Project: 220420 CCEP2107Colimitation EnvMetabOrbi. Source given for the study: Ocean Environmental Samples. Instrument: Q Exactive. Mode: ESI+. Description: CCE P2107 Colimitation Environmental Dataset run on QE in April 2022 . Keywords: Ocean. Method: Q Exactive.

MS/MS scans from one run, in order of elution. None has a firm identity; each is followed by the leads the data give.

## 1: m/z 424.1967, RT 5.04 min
80.0546  13
87.0442  13 [C4H7O2+]
89.0598  100 [C4H9O2+]
90.0631  12
102.0676  10
124.0815  6
133.0860  56
134.0893  11
145.1013  6
174.1276  7 [C12H16N+]
177.1123  17 [C8H17O4+]
200.1070  6 [C13H14NO+]
283.1346  7
325.1456  9
343.1565  15
361.1297  7 [C19H21O7+ (loss of C2H9NO)]
361.1681  10
371.1516  15
389.1228  10
389.1629  28
407.1344  6
407.1741  19
Result: Ion C21H30NO8+, likely [M+NH4]+ of C21H26O8; structure open. This scan alone may not settle the call.

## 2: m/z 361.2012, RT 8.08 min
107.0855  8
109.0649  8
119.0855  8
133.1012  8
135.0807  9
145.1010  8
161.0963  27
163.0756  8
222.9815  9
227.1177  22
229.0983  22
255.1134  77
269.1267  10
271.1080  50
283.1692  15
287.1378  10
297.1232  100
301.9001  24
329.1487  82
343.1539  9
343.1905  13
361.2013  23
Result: Best ion formula, uncertain: C21H29O5+. Some main peaks are unassigned, so the spectrum may be mixed.

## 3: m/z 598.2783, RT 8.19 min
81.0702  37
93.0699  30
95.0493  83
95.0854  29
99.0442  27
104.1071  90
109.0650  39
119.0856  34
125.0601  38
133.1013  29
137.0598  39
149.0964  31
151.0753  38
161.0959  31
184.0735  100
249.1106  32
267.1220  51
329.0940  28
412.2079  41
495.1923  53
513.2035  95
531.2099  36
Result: Small ions: 161.0959 C11H13O+, 149.0964 C10H13O+, 137.0598 C8H9O2+, 125.0601 C7H9O2+, 119.0856 C9H11+, 109.0650 C7H9O+, 104.1071 C5H14NO+, 99.0442 C5H7O2+, 95.0854 C7H11+, 95.0493 C6H7O+, 93.0699 C7H9+, 81.0702 C6H9+. Often a marker: 104.1071 (choline); isomers are possible. Formula: undetermined. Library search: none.

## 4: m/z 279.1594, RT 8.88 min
107.0856  10 [C8H11+]
109.0649  10 [C7H9O+]
119.0857  9 [C9H11+]
121.1014  9 [C9H13+]
135.0805  11 [C9H11O+]
145.1012  11
149.0235  19 [C8H5O3+]
159.1168  14 [C12H15+]
163.0753  12 [C10H11O2+]
173.1327  11 [C13H17+]
177.0910  15 [C11H13O2+]
187.1118  13 [C13H15O+ (loss of C3H8O3)]
201.1275  12 [C14H17O+ (loss of C2H6O3)]
205.1226  12 [C13H17O2+ (loss of C3H6O2)]
219.1382  100 [C14H19O2+ (loss of C2H4O2)]
229.1228  9 [C15H17O2+ (loss of CH6O2)]
233.1537  11 [C15H21O2+ (loss of CH2O2)]
234.1854  36
247.1330  20 [C15H19O3+ (loss of CH4O)]
261.1496  14 [C16H21O3+ (loss of H2O)]
261.1847  9
279.1595  29 [C16H23O4+ precursor]
Result: Ion C16H23O4+, likely [M+H]+ of C16H22O4; structure open.

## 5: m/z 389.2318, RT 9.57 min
81.0701  18 [C6H9+]
93.0700  16 [C7H9+]
95.0857  15 [C7H11+]
105.0700  12 [C8H9+]
107.0857  20 [C8H11+]
109.0650  11 [C7H9O+]
109.1014  17 [C8H13+]
119.0857  14 [C9H11+]
121.1012  11 [C9H13+]
133.1013  13
135.0806  12 [C9H11O+]
145.1011  10
147.0808  10 [C10H11O+]
149.0964  9 [C10H13O+]
151.1121  11 [C10H15O+]
157.1015  10 [C12H13+]
161.0962  11 [C11H13O+]
171.1168  10 [C13H15+]
187.1120  45 [C13H15O+]
220.9728  20
371.2246  17
389.2334  100 [C23H33O5+ precursor]
Result: Best ion formula, uncertain: C23H33O5+.
